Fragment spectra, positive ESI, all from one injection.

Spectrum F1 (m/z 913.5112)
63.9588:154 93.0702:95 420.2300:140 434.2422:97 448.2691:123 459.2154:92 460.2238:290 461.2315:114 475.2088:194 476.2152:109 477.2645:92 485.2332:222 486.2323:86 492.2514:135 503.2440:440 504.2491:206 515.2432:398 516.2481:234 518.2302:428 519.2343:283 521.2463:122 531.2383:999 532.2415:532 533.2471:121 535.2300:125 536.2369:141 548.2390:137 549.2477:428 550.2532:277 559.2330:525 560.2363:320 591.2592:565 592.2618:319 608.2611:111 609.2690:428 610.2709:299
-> By mass alone: 93.0702 C7H9+. No confident formula. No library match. Observed at 9.0 min.

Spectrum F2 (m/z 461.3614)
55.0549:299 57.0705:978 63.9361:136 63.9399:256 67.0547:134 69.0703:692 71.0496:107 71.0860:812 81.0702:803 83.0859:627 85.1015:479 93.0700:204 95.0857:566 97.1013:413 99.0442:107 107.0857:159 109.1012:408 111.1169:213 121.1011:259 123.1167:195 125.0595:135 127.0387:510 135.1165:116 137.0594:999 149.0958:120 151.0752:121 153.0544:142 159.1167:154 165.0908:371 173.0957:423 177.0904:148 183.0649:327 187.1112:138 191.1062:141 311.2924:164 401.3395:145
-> By mass alone: 159.1167 C12H15+, 153.0544 C8H9O3+, 149.0958 C10H13O+, 127.0387 C6H7O3+, 125.0595 C7H9O2+, 123.1167 C9H15+, 111.1169 C8H15+, 109.1012 C8H13+, 107.0857 C8H11+, 99.0442 C5H7O2+, 97.1013 C7H13+, 95.0857 C7H11+, 93.0700 C7H9+, 85.1015 C6H13+, 83.0859 C6H11+, 81.0702 C6H9+, 71.0860 C5H11+, 71.0496 C4H7O+, 69.0703 C5H9+, 67.0547 C5H7+, 57.0705 C4H9+. No confident formula. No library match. Observed at 9.0 min.

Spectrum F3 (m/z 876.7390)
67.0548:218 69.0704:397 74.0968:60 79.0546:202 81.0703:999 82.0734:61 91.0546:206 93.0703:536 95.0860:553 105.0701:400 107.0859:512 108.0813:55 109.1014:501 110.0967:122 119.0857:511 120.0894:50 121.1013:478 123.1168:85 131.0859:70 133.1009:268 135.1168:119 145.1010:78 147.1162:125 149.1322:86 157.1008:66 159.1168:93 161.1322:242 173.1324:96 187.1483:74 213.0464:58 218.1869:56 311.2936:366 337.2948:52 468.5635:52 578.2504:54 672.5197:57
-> By mass alone: 173.1324 C13H17+, 161.1322 C12H17+, 159.1168 C12H15+, 157.1008 C12H13+, 149.1322 C11H17+, 145.1010 C11H13+, 131.0859 C10H11+, 123.1168 C9H15+, 119.0857 C9H11+, 110.0967 C7H12N+, 109.1014 C8H13+, 108.0813 C7H10N+, 107.0859 C8H11+, 105.0701 C8H9+, 95.0860 C7H11+, 93.0703 C7H9+, 91.0546 C7H7+, 81.0703 C6H9+, 79.0546 C6H7+, 74.0968 C4H12N+, 69.0704 C5H9+, 67.0548 C5H7+. Possible markers: 91.0546 (benzyl or tropylium). No confident formula. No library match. Observed at 9.7 min.

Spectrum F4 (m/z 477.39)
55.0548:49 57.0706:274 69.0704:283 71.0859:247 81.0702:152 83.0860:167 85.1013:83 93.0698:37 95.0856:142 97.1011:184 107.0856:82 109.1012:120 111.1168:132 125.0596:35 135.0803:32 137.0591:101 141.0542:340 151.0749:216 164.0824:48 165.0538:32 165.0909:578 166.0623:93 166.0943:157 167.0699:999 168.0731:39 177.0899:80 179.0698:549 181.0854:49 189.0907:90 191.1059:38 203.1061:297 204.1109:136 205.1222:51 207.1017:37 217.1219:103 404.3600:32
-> By mass alone: 111.1168 C8H15+, 109.1012 C8H13+, 107.0856 C8H11+, 97.1011 C7H13+, 95.0856 C7H11+, 85.1013 C6H13+, 83.0860 C6H11+, 81.0702 C6H9+, 71.0859 C5H11+, 69.0704 C5H9+. No confident formula. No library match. Observed at 9.8 min.

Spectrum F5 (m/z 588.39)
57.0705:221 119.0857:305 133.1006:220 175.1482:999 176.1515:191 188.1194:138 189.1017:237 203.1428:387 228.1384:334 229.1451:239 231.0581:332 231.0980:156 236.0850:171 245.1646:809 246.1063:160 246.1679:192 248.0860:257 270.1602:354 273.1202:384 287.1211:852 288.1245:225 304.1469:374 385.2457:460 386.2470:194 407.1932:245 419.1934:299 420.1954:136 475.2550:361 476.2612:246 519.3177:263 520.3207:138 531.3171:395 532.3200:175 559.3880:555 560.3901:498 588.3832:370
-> By mass alone: 119.0857 C9H11+. No confident formula. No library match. Observed at 10.9 min.

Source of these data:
Species: Euphorbiaceae
Acquired on: Q-Exactive Plus
Preparation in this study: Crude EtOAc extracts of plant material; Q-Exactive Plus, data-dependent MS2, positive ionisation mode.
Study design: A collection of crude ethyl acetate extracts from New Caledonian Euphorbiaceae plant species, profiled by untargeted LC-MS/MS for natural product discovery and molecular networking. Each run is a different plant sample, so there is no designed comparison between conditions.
Sample: method: Q-Exactive Plus, ddMS2, positive mode; extract: ethyl acetate; material: plant crude extract; setting: New Caledonia
Project: New Caledonian Euphorbiaceae part1
MassIVE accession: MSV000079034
